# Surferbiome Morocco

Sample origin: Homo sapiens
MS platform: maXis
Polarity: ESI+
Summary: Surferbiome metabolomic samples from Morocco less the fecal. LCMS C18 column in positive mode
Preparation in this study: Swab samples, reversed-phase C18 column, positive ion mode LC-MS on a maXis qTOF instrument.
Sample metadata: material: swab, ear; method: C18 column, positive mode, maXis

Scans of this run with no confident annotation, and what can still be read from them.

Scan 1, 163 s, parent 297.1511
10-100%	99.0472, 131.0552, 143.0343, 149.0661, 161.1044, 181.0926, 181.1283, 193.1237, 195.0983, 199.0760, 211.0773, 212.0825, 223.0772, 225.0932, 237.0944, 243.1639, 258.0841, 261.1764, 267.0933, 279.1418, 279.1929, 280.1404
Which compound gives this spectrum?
Best ion formula, uncertain: C19H21O3+.

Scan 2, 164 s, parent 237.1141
0-10%	98.9754, 113.0657, 123.0770, 135.1163 [C10H15+], 141.0692, 147.0850, 151.0823, 161.1000, 181.0453, 190.0998, 197.7924, 209.9933
10-100%	163.0793, 174.0703, 186.0694, 189.0946 [C12H13O2+ loss of CH4O2], 201.0927 [C13H13O2+ loss of 2 H2O], 218.1631, 219.1028 [C13H15O3+ loss of H2O], 219.1405, 220.1069, 237.1151 [precursor]
Annotation?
Best ion formula, uncertain: C13H17O4+. Estimated probability 0.90.

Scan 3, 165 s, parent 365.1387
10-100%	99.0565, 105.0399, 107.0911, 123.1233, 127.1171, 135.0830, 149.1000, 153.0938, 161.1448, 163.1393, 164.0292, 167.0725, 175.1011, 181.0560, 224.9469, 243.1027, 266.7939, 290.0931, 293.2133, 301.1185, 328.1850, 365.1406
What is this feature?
The ion is C20H22NaO5+. This ion alone may not settle the call. Much of the strong signal is not assigned to this ion.

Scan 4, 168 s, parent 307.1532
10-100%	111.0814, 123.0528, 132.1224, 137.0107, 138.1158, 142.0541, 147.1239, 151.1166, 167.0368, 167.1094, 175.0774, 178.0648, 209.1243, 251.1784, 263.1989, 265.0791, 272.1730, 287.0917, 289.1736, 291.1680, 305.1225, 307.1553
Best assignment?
Best ion formula, uncertain: C15H24NaO5+. This ion alone may not settle the call. Much of the strong signal is not assigned to this ion.

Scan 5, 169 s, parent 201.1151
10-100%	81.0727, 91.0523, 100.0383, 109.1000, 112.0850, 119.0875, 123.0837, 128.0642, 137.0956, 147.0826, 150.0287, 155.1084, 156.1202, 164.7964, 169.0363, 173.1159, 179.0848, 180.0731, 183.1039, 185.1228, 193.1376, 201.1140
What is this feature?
The ion is C10H17O4+. A better scan would help confirm this.

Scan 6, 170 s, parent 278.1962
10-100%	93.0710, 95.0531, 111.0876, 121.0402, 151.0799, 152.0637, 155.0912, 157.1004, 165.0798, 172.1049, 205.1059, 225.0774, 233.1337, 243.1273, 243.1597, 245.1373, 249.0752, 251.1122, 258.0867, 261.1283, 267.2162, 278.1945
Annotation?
Neutral losses: H2O + NH3 to 243.1597. Small ions: 93.0710 C7H9+.

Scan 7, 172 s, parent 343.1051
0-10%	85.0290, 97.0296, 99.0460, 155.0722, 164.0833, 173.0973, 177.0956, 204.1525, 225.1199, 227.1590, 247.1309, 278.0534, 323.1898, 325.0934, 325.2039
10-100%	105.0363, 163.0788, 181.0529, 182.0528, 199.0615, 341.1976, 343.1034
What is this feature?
The ion is C15H19O9+. A better scan would help confirm this.

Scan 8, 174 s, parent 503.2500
0-10%	109.1082, 111.0821 [C7H11O+], 135.0857, 138.1006, 149.1349 [C11H17+], 151.1107, 173.1331 [C13H17+], 182.0531, 191.1771, 259.1095, 291.1181, 355.1789 [C18H27O7+], 386.6637
10-100%	133.1030 [C10H13+], 137.0991, 181.0514 [C9H9O4+], 191.1455 [C13H19O+], 192.1468, 209.1567 [C13H21O2+], 210.1596, 371.2086 [C19H31O7+], 372.2096
What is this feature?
C24H39O11+; most likely C24H38O11 as [M+H]+. No structure assigned. Class: Fatty Acyls. Estimated probability 0.92.
Possible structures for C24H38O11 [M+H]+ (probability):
- 0.16 CC1=C(C=CC(C)OC2OC(COC3OCC(O)C(O)C3O)C(O)C(O)C2O)C(C)(C)CC(=O)C1
- 0.84 none of these

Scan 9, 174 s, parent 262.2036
0-10%	97.1027 [C7H13+], 151.1148, 173.1292, 201.1150, 216.1344, 228.1671, 243.1282, 247.1401, 262.2039 [precursor]
10-100%	109.1020 [C8H13+], 125.0978 [C8H13O+], 127.1128 [C8H15O+], 133.1048, 171.1043, 189.1138 [C9H17O4+ loss of C4H11N], 191.1469, 197.1196, 209.1550 [C13H21O2+ loss of 2 H2O + NH3], 210.1605, 227.1294, 227.1659 [C13H23O3+ loss of H2O + NH3], 245.1396
What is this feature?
Best ion formula, uncertain: C13H28NO4+. Estimated probability 0.60.

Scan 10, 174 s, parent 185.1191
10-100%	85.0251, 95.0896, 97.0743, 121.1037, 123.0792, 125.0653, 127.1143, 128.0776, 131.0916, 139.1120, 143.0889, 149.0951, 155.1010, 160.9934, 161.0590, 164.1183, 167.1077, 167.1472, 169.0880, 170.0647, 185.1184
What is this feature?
C10H17O3+; most likely C10H16O3 as [M+H]+. No structure assigned.

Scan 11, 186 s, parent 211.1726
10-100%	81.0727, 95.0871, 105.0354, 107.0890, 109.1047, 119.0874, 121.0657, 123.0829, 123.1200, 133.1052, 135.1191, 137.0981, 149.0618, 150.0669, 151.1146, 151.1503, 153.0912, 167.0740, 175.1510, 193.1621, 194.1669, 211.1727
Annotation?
The ion is C13H23O2+. May be an in-source fragment.

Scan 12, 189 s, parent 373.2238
0-10%	89.0623, 101.0603 [C5H9O2+], 109.1019 [C8H13+], 119.0872 [C9H11+], 123.0837, 133.1013 [C10H13+], 137.0973 [C9H13O+], 149.0628, 153.0566 [C8H9O3+], 175.1503 [C13H19+], 187.1022, 191.1445 [C13H19O+], 194.1656, 209.1579, 210.1600, 255.2108, 357.1346, 373.2191
10-100%	135.1197 [C10H15+], 193.1612 [C13H21O+], 211.1718 [C13H23O2+], 212.1749
Which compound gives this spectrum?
[M+H]+ of C19H32O7; a weak lead is CC1=C(CCC(C)OC2OC(CO)C(O)C(O)C2O)C(C)(C)CC(=O)C1 or something close to it. Estimated probability 0.53.
Possible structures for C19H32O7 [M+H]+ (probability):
- 0.53 CC1=C(CCC(C)OC2OC(CO)C(O)C(O)C2O)C(C)(C)CC(=O)C1
- 0.47 none of these

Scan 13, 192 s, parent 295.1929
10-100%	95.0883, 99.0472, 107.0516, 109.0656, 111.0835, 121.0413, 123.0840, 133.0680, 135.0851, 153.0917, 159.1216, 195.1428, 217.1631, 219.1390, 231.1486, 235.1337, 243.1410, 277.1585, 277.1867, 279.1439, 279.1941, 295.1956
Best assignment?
Best ion formula, uncertain: C17H27O4+. Much of the strong signal is not assigned to this ion.

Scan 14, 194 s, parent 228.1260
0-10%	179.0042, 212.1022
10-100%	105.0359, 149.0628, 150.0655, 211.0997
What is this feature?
Best ion formula, uncertain: C11H18NO4+. A better scan would help confirm this. Much of the strong signal is not assigned to this ion.

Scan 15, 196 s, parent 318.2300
0-10%	106.0365, 107.0884, 125.0958 [C8H13O+], 221.1590, 227.1299, 241.1418, 243.1969 [C14H27O3+ loss of C2H5NO2]
10-100%	76.0421, 91.0543 [C7H7+], 109.1029 [C8H13+], 149.0599 [C9H9O2+], 150.0660, 151.0684, 189.1675, 207.1765 [C14H23O+], 282.2079 [C16H28NO3+ loss of 2 H2O], 282.2553, 283.2116, 299.1501, 300.2193 [C16H30NO4+ loss of H2O], 301.2209, 318.2319 [precursor]
Annotation?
Best ion formula, uncertain: C16H32NO5+. Estimated probability 0.61.

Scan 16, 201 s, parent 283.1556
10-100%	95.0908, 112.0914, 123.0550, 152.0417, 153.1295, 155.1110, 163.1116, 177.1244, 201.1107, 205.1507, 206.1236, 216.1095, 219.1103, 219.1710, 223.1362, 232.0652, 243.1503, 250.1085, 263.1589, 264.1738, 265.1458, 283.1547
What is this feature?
Best ion formula, uncertain: C15H23O5+. Much of the strong signal is not assigned to this ion.

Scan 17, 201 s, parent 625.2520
0-10%	155.0690, 165.0951, 179.0769, 181.0802, 190.1026, 278.1927, 311.1836 [C24H23+], 351.1840 [C19H27O6+], 432.2470, 472.2482
10-100%	139.0753 [C8H11O2+], 181.0516 [C9H9O4+], 183.0569, 199.0621 [C9H11O5+], 265.1472 [C15H21O4+], 308.1558, 337.1068, 338.1949, 343.1057 [C15H19O9+], 367.2104 [C27H27O+], 380.2220, 400.1932
Which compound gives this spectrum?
Best ion formula, uncertain: C30H41O14+. Estimated probability 0.84.
Possible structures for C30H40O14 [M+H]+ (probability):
- 0.29 COc1cc(C(=O)OCC2OC(OC3CC4(C)COC(C)(C3)C4(O)C=CC(C)=CC(=O)O)C(O)C(O)C2O)cc(OC)c1O
- 0.71 none of these

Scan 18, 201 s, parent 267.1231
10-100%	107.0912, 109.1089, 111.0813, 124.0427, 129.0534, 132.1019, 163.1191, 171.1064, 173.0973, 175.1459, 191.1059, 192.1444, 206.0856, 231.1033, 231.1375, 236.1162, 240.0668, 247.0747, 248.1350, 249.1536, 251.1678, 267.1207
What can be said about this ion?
Best ion formula, uncertain: C12H20NaO5+. This ion alone may not settle the call. Much of the strong signal is not assigned to this ion.

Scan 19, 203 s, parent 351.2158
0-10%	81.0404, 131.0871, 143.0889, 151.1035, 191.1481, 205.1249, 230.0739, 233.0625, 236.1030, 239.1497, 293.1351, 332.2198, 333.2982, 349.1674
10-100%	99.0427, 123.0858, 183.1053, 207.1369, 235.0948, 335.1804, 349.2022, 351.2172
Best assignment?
Best ion formula, uncertain: C18H32NaO5+. This ion alone may not settle the call.

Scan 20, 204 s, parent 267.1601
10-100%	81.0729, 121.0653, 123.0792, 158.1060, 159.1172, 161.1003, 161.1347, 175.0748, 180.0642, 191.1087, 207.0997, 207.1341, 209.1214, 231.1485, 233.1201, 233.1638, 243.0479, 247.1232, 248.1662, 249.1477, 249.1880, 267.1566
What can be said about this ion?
No annotation.

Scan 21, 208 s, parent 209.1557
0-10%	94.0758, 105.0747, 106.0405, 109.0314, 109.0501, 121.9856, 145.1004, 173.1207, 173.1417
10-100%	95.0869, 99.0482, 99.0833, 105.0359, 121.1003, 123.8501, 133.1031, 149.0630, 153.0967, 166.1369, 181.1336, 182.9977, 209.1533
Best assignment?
Best ion formula, uncertain: C13H21O2+. Much of the strong signal is not assigned to this ion.

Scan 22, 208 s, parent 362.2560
10-100%	95.0500 [C6H7O+], 95.0859 [C7H11+], 105.0341 [C7H5O+], 121.1039 [C9H13+], 123.0807 [C8H11O+], 123.1194 [C9H15+], 135.1186 [C10H15+], 137.1018, 163.0778 [C10H11O2+], 163.1158, 173.1359, 183.0999, 217.1446 [C11H21O4+], 241.1057, 251.2037 [C16H27O2+], 307.1881, 309.2078 [C18H29O4+ loss of 2 H2O + NH3], 325.2006, 326.2369 [C18H32NO4+ loss of 2 H2O], 327.2202 [C18H31O5+ loss of H2O + NH3], 344.2246, 360.2390
Identity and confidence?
Best ion formula, uncertain: C18H36NO6+. A better scan would help confirm this. Estimated probability 0.77.
